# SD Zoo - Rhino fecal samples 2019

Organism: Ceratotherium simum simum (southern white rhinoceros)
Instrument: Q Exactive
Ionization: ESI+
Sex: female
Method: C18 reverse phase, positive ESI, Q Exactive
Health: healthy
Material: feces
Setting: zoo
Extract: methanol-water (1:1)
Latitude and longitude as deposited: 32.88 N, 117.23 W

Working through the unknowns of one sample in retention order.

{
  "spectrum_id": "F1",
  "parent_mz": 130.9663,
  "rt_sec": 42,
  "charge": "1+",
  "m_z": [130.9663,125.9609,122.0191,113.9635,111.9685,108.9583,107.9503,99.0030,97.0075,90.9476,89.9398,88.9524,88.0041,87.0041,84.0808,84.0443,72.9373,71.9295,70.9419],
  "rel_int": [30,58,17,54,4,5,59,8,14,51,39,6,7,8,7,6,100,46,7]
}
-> Likely inorganic or metal-containing ion. Confidence 0.80.

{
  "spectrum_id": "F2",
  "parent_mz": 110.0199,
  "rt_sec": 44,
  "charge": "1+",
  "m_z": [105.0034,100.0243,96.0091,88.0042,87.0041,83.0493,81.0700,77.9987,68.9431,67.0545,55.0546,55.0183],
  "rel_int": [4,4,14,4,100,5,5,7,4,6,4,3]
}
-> Probably not a sample metabolite as such: magnesium adduct ion, MgC2H4N3O+. A better scan would help confirm this. Confidence 0.89.

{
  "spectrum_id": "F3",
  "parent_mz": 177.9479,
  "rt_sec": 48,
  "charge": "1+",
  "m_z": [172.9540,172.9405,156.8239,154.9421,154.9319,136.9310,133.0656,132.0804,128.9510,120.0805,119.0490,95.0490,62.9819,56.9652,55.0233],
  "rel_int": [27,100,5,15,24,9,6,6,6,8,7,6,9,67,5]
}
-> Likely inorganic or metal-containing ion. Confidence 0.80.

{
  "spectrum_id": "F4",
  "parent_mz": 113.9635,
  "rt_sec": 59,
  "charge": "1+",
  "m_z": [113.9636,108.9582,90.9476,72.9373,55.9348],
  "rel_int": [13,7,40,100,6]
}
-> Likely inorganic or metal-containing ion. Confidence 0.80.

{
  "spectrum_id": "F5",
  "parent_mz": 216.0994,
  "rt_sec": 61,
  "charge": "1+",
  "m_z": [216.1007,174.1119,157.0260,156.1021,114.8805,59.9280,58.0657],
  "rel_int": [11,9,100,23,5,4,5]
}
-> Ion C11H15NNaO2+, likely [M+Na]+ of C11H15NO2; structure open. A better scan would help confirm this. Confidence 0.74.
Assigned peaks: 216.1007 = C11H15NNaO2+ precursor; 157.0260 = C8H6NaO2+ (loss of C3H9N); 156.1021 = C8H14NO2+ (loss of C3HNa); 58.0657 = C3H8N+ (loss of C8H7NaO2)

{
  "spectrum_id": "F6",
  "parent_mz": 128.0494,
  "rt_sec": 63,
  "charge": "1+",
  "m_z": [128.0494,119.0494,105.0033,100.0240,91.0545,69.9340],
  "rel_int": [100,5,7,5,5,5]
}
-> Tentative composition C9H6N+. This ion alone may not settle the call.

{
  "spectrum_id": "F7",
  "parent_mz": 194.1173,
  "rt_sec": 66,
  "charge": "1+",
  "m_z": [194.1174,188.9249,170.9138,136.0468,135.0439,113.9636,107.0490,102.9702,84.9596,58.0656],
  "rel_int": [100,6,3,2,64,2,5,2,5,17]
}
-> Tentatively (4-carboxyphenyl)methyl-trimethylazanium, C[N+](C)(C)Cc1ccc(C(=O)O)cc1 (C11H16NO2, [M]+). Confidence 0.56.
Assigned peaks: 194.1174 = C11H16NO2+ precursor; 135.0439 = C8H7O2+ (loss of C3H9N); 107.0490 = C7H7O+ (loss of C4H9NO); 58.0656 = C3H8N+ (loss of C8H8O2)
Ranked candidates for C11H16NO2 [M]+: (4-carboxyphenyl)methyl-trimethylazanium, C[N+](C)(C)Cc1ccc(C(=O)O)cc1: 0.56; (3-carboxyphenyl)methyl-trimethylazanium, C[N+](C)(C)Cc1cccc(C(=O)O)c1: 0.06; something else: 0.38

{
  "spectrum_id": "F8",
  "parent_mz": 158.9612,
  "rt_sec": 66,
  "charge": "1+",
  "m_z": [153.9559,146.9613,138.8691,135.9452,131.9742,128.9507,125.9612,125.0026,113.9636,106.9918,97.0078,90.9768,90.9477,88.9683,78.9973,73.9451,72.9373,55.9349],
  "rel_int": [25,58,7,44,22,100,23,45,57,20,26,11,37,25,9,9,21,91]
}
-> Likely inorganic or metal-containing ion. Confidence 0.80.

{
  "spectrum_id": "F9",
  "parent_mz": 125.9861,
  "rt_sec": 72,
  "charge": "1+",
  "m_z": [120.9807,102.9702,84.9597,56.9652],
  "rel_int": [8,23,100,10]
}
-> Probably not a sample metabolite as such: calcium adduct ion, CaC3H4NO2+. Confidence 0.65.

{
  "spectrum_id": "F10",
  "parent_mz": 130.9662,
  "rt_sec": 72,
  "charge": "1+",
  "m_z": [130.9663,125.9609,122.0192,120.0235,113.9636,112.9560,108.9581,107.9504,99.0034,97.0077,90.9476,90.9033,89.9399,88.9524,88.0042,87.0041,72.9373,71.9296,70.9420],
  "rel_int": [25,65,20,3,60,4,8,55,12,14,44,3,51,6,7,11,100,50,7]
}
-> Likely inorganic or metal-containing ion. Confidence 0.80.

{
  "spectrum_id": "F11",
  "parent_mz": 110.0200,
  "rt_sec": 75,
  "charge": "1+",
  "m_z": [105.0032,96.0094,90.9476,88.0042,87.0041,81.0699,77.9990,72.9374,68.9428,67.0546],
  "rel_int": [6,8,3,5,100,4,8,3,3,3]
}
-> Probably not a sample metabolite as such: magnesium adduct ion, MgC2H4N3O+. A better scan would help confirm this. Confidence 0.89.

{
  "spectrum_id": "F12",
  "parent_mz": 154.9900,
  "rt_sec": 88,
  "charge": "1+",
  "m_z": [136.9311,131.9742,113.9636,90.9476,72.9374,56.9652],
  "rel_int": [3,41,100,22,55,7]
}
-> Likely inorganic or metal-containing ion. Confidence 0.80.

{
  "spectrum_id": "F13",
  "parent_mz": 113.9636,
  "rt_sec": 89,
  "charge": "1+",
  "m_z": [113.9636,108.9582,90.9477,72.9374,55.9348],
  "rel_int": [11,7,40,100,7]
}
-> Likely inorganic or metal-containing ion. Confidence 0.80.

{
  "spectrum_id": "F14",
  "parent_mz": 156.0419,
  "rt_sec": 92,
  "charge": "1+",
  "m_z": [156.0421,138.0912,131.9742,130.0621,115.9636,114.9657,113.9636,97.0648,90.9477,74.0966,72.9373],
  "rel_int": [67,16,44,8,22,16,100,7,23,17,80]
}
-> Unassigned.

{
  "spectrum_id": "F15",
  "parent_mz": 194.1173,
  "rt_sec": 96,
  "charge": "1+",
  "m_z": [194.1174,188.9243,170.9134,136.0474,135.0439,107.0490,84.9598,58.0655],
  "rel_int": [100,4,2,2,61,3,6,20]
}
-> Tentatively (4-carboxyphenyl)methyl-trimethylazanium, C[N+](C)(C)Cc1ccc(C(=O)O)cc1 (C11H16NO2, [M]+). Confidence 0.56.
Assigned peaks: 194.1174 = C11H16NO2+ precursor; 135.0439 = C8H7O2+ (loss of C3H9N); 107.0490 = C7H7O+ (loss of C4H9NO); 58.0655 = C3H8N+ (loss of C8H8O2)
Ranked candidates for C11H16NO2 [M]+: (4-carboxyphenyl)methyl-trimethylazanium, C[N+](C)(C)Cc1ccc(C(=O)O)cc1: 0.56; (3-carboxyphenyl)methyl-trimethylazanium, C[N+](C)(C)Cc1cccc(C(=O)O)c1: 0.06; something else: 0.38

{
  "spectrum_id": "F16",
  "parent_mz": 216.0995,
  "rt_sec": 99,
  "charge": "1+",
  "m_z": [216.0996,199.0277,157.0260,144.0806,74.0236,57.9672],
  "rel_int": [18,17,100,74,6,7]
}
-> Tentative composition C11H15NNaO2+. Confidence 0.68.
Assigned peaks: 216.0996 = C11H15NNaO2+ precursor; 157.0260 = C8H6NaO2+ (loss of C3H9N); 144.0806 = C10H10N+ (loss of CH5NaO2); 74.0236 = C2H4NO2+ (loss of C9H11Na)
Ranked candidates for C11H15NO2 [M+Na]+: 2-phenyl-2-(trimethylazaniumyl)acetate, C[N+](C)(C)C(C(=O)[O-])c1ccccc1: 0.10; something else: 0.90

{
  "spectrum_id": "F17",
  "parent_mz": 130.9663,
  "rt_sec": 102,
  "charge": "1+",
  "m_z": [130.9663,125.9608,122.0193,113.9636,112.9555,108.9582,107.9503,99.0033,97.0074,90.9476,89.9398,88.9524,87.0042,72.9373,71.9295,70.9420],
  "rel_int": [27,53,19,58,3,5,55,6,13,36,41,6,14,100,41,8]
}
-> Likely inorganic or metal-containing ion. Confidence 0.80.

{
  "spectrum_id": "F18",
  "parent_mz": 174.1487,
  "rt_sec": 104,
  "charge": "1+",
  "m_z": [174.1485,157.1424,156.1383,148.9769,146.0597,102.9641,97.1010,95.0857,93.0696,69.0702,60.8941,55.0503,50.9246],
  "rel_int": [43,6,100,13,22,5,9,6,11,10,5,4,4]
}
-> Tentatively 9-aminononanoic acid, NCCCCCCCCC(=O)O (C9H19NO2, [M+H]+). Confidence 0.64.
Assigned peaks: 174.1485 = C9H20NO2+ precursor; 156.1383 = C9H18NO+ (loss of H2O); 97.1010 = C7H13+ (loss of C2H7NO2); 95.0857 = C7H11+ (loss of C2H9NO2); 93.0696 = C7H9+ (loss of C2H11NO2); 69.0702 = C5H9+ (loss of C4H11NO2)
Ranked candidates for C9H19NO2 [M+H]+: 9-aminononanoic acid, NCCCCCCCCC(=O)O: 0.64; something else: 0.36

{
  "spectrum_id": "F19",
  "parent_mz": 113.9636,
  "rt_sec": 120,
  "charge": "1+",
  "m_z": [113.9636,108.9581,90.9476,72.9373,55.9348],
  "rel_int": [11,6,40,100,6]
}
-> Likely inorganic or metal-containing ion. Confidence 0.80.
